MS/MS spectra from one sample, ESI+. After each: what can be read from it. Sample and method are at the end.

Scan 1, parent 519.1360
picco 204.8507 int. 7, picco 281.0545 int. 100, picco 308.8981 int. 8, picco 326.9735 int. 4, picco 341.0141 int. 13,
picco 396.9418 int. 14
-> Likely siloxane background ion. Confidence 0.95. It comes off at 3.0 min.

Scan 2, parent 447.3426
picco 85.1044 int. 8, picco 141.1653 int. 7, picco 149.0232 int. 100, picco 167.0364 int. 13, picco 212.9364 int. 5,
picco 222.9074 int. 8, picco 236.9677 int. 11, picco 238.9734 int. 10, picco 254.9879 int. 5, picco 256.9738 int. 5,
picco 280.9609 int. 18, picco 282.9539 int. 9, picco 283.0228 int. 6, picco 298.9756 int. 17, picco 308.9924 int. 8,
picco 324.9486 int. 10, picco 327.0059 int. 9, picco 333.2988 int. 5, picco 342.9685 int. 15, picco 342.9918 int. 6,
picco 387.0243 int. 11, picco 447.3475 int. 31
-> Ion formula C28H47O4+; adduct and structure open. A better scan would help confirm this. It comes off at 5.7 min.

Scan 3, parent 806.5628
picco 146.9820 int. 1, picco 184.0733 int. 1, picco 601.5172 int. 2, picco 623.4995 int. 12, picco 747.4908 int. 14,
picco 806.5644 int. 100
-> Probably PC 36:3, C44H82NO8P, as [M+Na]+. A better scan would help confirm this. Confidence 0.78. It comes off at 6.5 min.

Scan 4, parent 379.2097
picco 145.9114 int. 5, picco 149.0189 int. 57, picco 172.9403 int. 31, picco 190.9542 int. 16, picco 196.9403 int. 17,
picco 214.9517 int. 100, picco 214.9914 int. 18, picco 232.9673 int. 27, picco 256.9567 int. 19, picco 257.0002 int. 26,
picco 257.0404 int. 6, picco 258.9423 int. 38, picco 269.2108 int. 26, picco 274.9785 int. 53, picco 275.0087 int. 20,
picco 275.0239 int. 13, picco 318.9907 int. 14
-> Tentative composition C21H31O6+. This ion alone may not settle the call. Much of the strong signal is not assigned to this ion. It comes off at 3.3 min.

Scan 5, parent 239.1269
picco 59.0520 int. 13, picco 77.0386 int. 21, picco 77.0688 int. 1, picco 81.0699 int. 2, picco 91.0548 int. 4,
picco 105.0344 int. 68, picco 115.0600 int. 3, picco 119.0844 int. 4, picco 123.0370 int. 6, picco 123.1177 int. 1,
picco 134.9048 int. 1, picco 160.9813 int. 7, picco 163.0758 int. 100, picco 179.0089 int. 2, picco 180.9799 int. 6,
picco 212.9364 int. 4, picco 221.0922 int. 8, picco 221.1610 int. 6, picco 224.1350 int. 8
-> Tentative composition C13H19O4+. This spectrum alone may not be enough to confirm it. Confidence 0.64. It comes off at 5.3 min.

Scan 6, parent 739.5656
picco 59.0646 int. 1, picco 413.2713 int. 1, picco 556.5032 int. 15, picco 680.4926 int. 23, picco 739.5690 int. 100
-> Tentative composition C40H81N2NaO6P+. A better scan would help confirm this. It comes off at 6.2 min.

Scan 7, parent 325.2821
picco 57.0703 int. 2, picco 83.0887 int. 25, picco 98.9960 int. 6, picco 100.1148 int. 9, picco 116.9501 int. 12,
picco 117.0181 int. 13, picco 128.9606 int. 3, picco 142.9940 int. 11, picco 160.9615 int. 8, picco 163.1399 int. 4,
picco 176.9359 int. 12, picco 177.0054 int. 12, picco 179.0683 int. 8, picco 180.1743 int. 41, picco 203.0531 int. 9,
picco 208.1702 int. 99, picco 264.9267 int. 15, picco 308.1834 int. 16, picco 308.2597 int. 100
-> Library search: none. Tentative formulas, best first: C19H37N2O2+ (37% of fragment height). It comes off at 5.0 min.

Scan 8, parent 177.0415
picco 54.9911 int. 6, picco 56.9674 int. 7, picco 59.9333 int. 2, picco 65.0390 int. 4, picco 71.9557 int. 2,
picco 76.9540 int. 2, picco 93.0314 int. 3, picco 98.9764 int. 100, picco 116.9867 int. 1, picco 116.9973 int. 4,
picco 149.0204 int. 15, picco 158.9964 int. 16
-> Likely metal adduct ion. Confidence 0.84. It comes off at 1.1 min.

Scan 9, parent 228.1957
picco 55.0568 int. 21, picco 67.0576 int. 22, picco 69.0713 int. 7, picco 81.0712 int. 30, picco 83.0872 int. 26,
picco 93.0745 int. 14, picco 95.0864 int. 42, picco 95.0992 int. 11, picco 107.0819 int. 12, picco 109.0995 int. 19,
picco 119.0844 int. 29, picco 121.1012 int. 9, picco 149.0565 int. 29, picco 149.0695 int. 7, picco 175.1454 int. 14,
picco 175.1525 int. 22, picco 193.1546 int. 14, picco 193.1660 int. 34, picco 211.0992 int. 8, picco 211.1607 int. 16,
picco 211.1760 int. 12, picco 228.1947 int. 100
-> Ion formula C13H26NO2+; adduct and structure open. A better scan would help confirm this. Much of the strong signal is not assigned to this ion. It comes off at 6.1 min.

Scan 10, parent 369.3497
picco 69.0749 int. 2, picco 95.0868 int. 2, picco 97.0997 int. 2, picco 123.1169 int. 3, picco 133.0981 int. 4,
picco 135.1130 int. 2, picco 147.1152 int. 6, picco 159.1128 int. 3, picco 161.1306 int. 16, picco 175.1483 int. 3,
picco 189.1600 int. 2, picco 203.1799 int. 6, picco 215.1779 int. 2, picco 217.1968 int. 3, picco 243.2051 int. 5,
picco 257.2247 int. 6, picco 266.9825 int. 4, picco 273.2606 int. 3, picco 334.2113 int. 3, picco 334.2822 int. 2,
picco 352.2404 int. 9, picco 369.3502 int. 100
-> Peaks explained: 257.2247 C19H29+, 215.1779 C16H23+, 203.1799 C15H23+, 175.1483 C13H19+, 123.1169 C9H15+. Ion formula C27H45+; adduct and structure open. It comes off at 6.1 min.

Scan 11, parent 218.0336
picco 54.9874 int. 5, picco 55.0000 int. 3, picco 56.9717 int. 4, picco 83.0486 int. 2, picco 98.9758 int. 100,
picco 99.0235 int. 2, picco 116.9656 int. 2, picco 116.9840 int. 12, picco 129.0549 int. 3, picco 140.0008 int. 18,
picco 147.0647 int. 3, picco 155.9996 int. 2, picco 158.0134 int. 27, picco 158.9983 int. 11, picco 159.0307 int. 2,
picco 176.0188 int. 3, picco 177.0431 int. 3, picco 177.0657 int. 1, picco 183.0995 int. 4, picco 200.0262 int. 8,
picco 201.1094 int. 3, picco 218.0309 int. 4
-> Probably not a sample metabolite as such: calcium adduct ion, CaC6H12NO5+. Confidence 0.62. It comes off at 1.2 min.

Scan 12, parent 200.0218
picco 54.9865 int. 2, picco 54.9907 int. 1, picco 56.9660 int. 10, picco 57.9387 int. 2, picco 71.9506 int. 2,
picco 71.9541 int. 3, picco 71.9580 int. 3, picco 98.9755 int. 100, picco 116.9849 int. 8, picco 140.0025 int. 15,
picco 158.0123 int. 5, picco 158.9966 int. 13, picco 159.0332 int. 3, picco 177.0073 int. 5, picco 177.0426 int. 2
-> Probably not a sample metabolite as such: calcium adduct ion, CaC6H10NO4+. Confidence 0.80. It comes off at 1.6 min.

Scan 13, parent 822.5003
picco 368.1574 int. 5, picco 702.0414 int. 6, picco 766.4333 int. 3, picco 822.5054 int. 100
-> Tentative composition C48H69N3NaO7+. This ion alone may not settle the call. It comes off at 5.4 min.

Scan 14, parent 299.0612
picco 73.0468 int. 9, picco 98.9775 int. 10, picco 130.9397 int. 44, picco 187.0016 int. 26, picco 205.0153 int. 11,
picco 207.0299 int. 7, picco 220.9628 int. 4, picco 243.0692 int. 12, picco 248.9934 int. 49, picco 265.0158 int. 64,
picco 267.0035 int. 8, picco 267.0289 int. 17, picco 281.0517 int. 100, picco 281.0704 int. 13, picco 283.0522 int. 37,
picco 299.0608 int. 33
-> Likely siloxane background ion. Confidence 0.95. It comes off at 2.2 min.

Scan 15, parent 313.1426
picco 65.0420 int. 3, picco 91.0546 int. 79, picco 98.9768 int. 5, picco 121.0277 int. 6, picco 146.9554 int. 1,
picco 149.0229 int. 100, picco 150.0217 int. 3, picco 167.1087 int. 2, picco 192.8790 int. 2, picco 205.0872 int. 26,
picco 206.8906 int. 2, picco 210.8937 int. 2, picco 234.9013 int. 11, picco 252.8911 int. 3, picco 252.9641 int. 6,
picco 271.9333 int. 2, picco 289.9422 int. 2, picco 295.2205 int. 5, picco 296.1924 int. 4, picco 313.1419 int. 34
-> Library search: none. Tentative formulas, best first: C19H21O4+ (50% of fragment height). Top candidate: [M+H]+ of C19H20O4. Under C19H21O4+: assigned ions: 149.0229 C8H5O3+, 91.0546 C7H7+. It comes off at 1.6 min.

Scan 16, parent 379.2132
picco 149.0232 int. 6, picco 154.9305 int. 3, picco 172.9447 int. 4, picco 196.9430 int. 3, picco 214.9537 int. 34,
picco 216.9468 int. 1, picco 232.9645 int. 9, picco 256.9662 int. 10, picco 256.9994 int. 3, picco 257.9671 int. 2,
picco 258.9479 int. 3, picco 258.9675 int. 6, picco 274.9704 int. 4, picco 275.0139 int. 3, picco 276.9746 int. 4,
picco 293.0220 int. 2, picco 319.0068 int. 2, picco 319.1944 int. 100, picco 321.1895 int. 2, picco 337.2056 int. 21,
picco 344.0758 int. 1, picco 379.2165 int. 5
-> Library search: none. Formula: undetermined. Neutral losses: C2H2O to 337.2056, C2H4O2 to 319.1944. It comes off at 2.0 min.

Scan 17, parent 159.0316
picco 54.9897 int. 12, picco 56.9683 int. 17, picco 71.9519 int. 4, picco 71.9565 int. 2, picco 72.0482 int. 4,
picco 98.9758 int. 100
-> Likely inorganic or metal-containing ion. Confidence 0.80. It comes off at 1.3 min.

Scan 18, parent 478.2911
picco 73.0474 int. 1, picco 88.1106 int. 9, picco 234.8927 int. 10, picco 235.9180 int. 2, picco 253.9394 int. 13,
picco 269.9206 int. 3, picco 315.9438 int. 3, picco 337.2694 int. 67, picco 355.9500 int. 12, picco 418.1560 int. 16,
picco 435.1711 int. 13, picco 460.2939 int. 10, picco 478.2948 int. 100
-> Tentative composition C23H45NO7P+. It comes off at 1.5 min.

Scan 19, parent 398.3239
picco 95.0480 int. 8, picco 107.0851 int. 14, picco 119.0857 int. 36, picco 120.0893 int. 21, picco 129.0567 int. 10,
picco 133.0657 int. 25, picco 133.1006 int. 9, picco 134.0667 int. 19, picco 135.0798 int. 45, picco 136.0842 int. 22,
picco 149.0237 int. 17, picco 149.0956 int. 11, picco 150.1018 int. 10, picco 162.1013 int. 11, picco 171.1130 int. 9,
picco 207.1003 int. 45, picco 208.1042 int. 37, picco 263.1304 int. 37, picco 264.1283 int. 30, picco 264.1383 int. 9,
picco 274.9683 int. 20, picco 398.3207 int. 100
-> Main product ions: 207.1003 C12H15O3+, 149.0956 C10H13O+, 135.0798 C9H11O+, 133.0657 C9H9O+, 119.0857 C9H11+, 107.0851 C8H11+. Tentative composition C23H44NO4+. It comes off at 1.2 min.

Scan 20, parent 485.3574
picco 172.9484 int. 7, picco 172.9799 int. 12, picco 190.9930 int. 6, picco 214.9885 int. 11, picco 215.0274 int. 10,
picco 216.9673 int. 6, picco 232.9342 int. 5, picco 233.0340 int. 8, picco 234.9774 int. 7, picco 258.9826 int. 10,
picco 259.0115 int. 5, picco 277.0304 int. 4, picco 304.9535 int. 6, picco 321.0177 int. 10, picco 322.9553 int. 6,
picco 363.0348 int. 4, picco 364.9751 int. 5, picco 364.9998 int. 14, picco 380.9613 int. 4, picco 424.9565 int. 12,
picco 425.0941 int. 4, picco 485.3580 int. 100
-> Tentative composition C29H50NaO4+. This ion alone may not settle the call. It comes off at 5.2 min.

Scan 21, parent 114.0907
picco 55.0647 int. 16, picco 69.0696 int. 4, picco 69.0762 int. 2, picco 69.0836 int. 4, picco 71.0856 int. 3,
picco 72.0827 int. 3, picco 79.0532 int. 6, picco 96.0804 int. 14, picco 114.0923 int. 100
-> Ion C6H12NO+, likely [M+H]+ of C6H11NO; structure open. Confidence 0.97. It comes off at 1.1 min.
Ranked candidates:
  Caprolactam, OC1=NCCCCC1 as [M+H]+ (0.46)
  Aminocaproic acid, NCCCCCC(=O)O as [M+H-H2O]+ (0.08)
  Cyclohexanone oxime, ON=C1CCCCC1 as [M+H]+ (0.05)
  other (0.41)

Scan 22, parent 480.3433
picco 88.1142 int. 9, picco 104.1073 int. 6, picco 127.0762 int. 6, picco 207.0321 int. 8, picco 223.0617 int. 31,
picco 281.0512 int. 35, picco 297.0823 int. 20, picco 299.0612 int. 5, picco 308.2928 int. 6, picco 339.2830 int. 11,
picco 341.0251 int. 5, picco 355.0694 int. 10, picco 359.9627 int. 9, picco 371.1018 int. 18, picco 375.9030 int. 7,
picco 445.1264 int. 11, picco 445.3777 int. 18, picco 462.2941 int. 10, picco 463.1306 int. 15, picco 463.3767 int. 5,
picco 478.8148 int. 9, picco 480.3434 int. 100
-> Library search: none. Formula: undetermined. Small ions: 127.0762 C7H11O2+, 104.1073 C5H14NO+. It comes off at 2.0 min.

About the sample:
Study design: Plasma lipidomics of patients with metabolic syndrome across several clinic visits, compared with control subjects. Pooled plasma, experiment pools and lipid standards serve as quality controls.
Run type: pooled QC
Title: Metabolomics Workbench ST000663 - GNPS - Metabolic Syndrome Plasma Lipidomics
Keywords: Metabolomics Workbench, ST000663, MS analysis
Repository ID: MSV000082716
